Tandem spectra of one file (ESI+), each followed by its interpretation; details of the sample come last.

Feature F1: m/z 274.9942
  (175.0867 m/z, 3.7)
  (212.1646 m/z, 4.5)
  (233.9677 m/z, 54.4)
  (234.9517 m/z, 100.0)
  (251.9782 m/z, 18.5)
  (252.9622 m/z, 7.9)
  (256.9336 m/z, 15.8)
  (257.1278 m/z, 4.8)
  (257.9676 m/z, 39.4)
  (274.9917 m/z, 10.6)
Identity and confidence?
Reads as inorganic or metal-containing ion. (p = 0.80). RT 151 s.

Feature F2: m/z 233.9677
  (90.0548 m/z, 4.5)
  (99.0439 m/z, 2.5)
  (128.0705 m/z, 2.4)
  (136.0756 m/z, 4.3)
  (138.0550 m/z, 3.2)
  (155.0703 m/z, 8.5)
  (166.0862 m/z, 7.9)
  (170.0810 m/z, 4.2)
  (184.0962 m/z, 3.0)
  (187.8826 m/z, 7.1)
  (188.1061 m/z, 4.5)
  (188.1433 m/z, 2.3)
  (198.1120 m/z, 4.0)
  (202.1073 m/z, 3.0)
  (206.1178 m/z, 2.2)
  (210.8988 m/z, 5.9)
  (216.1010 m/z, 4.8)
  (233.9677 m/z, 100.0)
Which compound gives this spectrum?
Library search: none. No formula scored well. RT 152 s.

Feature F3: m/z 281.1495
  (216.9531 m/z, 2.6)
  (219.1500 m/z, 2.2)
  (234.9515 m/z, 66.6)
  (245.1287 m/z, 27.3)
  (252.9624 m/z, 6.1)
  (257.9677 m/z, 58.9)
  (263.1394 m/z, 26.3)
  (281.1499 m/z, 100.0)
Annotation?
Ion formula C14H21N2O4+; adduct and structure open. This scan alone may not settle the call. RT 151 s.

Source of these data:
Source given for the study: environmental samples
Acquired on: Q Exactive
Method: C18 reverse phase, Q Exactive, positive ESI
Extract: solid phase extraction (PPL), methanol
Material: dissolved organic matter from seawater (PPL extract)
Study: Lab ETNP 2017 and 2018
